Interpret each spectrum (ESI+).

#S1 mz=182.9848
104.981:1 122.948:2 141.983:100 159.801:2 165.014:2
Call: Likely inorganic or metal-containing ion. (p = 0.65). Elutes at 617 s. Collision energy 35.

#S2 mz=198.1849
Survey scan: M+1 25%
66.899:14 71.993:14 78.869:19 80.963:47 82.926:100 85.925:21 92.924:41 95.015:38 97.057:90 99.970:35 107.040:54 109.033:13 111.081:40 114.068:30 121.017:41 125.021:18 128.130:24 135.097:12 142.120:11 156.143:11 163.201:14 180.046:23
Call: Best ion formula, uncertain: C12H24NO+. Much of the strong signal is not assigned to this ion. Elutes at 585 s. Collision energy 35.

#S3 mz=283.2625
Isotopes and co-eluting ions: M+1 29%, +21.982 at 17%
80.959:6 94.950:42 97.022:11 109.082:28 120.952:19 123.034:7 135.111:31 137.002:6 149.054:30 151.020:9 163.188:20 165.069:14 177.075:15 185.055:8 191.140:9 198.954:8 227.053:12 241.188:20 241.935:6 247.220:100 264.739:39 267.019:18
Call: The ion is C18H35O2+. A better scan would help confirm this. Much of the strong signal is not assigned to this ion. Elutes at 597 s. Collision energy 35.

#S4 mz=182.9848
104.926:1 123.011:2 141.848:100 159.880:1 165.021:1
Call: Likely inorganic or metal-containing ion. (p = 0.65). Elutes at 621 s. Collision energy 35.

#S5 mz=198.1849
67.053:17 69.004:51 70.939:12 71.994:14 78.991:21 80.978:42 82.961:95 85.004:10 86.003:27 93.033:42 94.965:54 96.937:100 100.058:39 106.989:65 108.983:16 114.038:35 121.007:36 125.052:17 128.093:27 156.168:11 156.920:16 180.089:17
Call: Best ion formula, uncertain: C12H24NO+. A better scan would help confirm this. Much of the strong signal is not assigned to this ion. Elutes at 639 s. Collision energy 35.

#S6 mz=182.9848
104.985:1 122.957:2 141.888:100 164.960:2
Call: Likely inorganic or metal-containing ion. (p = 0.65). Elutes at 590 s. Collision energy 35.

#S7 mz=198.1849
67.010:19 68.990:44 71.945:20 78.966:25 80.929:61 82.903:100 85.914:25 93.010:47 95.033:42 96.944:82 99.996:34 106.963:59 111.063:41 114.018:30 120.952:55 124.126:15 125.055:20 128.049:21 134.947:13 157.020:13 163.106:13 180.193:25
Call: Unassigned. The spectrum may be mixed. Elutes at 607 s. Collision energy 35.

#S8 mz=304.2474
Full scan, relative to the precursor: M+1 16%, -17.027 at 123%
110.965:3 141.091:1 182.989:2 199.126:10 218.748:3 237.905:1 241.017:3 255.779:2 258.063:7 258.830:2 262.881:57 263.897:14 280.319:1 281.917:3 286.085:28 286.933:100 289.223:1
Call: Best ion formula, uncertain: C16H34NO4+. Another ion of the same compound would help confirm this. Much of the strong signal is not assigned to this ion. Elutes at 585 s. Collision energy 35.

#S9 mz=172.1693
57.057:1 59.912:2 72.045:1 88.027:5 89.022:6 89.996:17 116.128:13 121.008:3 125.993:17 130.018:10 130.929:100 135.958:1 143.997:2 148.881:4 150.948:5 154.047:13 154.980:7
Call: Best ion formula, uncertain: C10H22NO+. A better scan would help confirm this. Much of the strong signal is not assigned to this ion. Elutes at 601 s. Collision energy 35.

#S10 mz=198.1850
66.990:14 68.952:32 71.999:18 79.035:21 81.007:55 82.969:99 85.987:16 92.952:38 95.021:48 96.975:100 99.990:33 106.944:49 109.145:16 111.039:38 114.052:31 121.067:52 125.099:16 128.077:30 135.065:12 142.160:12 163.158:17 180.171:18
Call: Best ion formula, uncertain: C12H24NO+. Much of the strong signal is not assigned to this ion. Elutes at 583 s. Collision energy 35.

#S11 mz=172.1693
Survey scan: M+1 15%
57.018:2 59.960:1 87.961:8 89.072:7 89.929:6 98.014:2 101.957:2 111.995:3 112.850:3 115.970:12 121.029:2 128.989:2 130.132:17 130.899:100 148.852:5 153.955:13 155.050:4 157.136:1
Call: Best ion formula, uncertain: C10H22NO+. Much of the strong signal is not assigned to this ion. Elutes at 626 s. Collision energy 35.

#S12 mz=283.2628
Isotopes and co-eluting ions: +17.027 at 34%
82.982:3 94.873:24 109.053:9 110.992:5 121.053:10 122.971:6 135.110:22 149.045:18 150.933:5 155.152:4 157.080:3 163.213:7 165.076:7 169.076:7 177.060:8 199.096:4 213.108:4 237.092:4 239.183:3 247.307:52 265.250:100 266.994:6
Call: Best ion formula, uncertain: C18H35O2+. Much of the strong signal is not assigned to this ion. Elutes at 619 s. Collision energy 35.

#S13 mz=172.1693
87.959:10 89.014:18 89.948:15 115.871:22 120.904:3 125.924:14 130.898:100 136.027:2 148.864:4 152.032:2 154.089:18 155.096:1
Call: Best ion formula, uncertain: C10H22NO+. Much of the strong signal is not assigned to this ion. Elutes at 597 s. Collision energy 35.

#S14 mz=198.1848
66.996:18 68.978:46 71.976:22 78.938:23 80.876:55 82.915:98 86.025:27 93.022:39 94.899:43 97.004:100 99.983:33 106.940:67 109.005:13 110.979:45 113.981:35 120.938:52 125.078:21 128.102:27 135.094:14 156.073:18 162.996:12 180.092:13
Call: Best ion formula, uncertain: C12H24NO+. Much of the strong signal is not assigned to this ion. Elutes at 580 s. Collision energy 35.

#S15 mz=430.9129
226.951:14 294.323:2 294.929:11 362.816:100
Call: Likely inorganic or metal-containing ion. (p = 0.65). Elutes at 635 s. Collision energy 35.

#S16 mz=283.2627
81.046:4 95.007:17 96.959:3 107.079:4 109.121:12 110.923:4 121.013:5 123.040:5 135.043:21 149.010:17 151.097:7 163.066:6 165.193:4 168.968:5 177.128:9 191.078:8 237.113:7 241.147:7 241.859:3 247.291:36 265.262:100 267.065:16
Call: Best ion formula, uncertain: C18H35O2+. Much of the strong signal is not assigned to this ion. Elutes at 594 s. Collision energy 35.

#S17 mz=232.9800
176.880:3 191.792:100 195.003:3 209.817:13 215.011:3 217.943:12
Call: Likely inorganic or metal-containing ion. (p = 0.80). Elutes at 583 s. Collision energy 35.

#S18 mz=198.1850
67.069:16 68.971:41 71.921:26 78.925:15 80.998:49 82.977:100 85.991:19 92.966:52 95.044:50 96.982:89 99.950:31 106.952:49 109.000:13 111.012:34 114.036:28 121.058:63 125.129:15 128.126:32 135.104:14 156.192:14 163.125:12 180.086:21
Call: Best ion formula, uncertain: C12H24NO+. Much of the strong signal is not assigned to this ion. Elutes at 605 s. Collision energy 35.

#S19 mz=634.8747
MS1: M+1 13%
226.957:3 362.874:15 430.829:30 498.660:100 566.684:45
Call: Likely inorganic or metal-containing ion. (p = 0.65). Elutes at 636 s. Collision energy 35.

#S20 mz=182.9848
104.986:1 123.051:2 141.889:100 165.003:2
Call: Likely inorganic or metal-containing ion. (p = 0.65). Elutes at 592 s. Collision energy 35.

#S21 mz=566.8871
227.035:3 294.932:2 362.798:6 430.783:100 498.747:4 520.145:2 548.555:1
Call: Likely inorganic or metal-containing ion. (p = 0.65). Elutes at 639 s. Collision energy 35.

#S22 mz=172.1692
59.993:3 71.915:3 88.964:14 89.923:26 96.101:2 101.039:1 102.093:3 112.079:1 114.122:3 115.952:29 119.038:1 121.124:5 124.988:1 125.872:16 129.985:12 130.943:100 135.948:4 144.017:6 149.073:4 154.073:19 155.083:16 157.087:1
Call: Best ion formula, uncertain: C10H22NO+. A better scan would help confirm this. Much of the strong signal is not assigned to this ion. Elutes at 628 s. Collision energy 35.

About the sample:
MS platform: LTQ-FT (Thermo Fisher Scientific)
This injection: blank injection
Project: LC-MS analysis of parsley
Repository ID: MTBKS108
